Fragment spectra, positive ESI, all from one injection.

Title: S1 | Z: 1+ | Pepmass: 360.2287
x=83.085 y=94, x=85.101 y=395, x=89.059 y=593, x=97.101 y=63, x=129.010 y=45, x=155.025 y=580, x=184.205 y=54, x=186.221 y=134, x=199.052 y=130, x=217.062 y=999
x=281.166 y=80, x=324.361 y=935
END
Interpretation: C19H35ClNO3+; most likely C19H31ClO3 as [M+NH4]+. No structure assigned. tR 5.9 min.
Candidates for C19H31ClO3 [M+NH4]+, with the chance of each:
  2-[2-(2-chloro-4-nonylphenoxy)ethoxy]ethanol, CCCCCCCCCc1ccc(OCCOCCO)c(Cl)c1 (34%)
  CCCCCCC(C)(C)c1ccc(OCCOCCO)c(Cl)c1 (in silico) (4%)
  none of these (62%)
Annotated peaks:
  281.166 = C17H26ClO+
  217.062 = C10H14ClO3+
  186.221 = C12H28N+
  184.205 = C12H26N+
  155.025 = C8H8ClO+
  129.010 = C6H6ClO+
  97.101 = C7H13+
  85.101 = C6H13+
  83.085 = C6H11+

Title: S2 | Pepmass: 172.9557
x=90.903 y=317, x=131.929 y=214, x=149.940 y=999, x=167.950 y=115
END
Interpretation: Reads as inorganic or metal-containing ion. tR 6.9 min.

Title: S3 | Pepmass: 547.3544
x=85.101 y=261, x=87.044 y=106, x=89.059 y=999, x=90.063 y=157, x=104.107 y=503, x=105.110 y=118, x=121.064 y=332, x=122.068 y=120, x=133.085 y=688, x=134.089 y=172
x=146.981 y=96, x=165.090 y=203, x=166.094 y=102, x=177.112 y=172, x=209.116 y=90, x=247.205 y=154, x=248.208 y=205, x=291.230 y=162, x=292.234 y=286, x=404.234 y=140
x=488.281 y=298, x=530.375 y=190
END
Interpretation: A weak lead: LPC 18:0, C26H54NO7P, [M+Na]+. The selected precursor is its M+1 isotope peak. tR 5.6 min.

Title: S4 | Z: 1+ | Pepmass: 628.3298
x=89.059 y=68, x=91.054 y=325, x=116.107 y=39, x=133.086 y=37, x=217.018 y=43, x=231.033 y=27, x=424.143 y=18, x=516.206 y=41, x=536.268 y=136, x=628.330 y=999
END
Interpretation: Tentative formulas, best first: C31H50NO12+ 0.73. If C31H50NO12+: peaks explained: 536.268 C24H42NO12+, 516.206 C23H34NO12+, 424.143 C16H26NO12+, 217.018 C4H9O10+, 133.086 C6H13O3+, 91.054 C7H7+, 89.059 C4H9O2+. tR 6.2 min.

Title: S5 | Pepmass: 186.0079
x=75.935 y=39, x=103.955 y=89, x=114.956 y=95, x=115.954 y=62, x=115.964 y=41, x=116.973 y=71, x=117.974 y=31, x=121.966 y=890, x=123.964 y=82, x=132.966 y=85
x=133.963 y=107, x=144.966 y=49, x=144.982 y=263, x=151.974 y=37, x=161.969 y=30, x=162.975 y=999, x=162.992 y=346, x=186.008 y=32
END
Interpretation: Reads as inorganic or metal-containing ion. tR 9.7 min.

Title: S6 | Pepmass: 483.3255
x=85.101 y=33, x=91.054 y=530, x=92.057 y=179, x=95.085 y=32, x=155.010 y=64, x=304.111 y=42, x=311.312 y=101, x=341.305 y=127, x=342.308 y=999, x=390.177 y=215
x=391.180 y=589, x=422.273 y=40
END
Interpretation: Losses from the precursor: C2H8NO4P to 342.308. By mass alone: 91.054 C7H7+. Possible markers: 91.054 (benzyl or tropylium). tR 5.5 min.

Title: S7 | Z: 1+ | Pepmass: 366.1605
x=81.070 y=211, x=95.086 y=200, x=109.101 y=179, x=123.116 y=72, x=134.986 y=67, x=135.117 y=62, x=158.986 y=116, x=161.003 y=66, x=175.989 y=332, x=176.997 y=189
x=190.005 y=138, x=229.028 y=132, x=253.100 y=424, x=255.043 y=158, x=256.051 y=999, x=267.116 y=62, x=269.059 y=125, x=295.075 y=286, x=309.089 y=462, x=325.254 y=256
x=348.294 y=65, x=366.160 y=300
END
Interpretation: By mass alone: 135.117 C10H15+, 123.116 C9H15+, 109.101 C8H13+, 95.086 C7H11+, 81.070 C6H9+. tR 6.4 min.

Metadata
Sample origin: Homo sapiens
Acquired on: Q Exactive
Sample: method: C18 reverse phase, ESI positive, Q Exactive; clinical group: no disease reported; material: tooth powder; extract: methanol-water (1:1)
Data set: phase2 1000 teeth
Keywords: Teeth, Stains
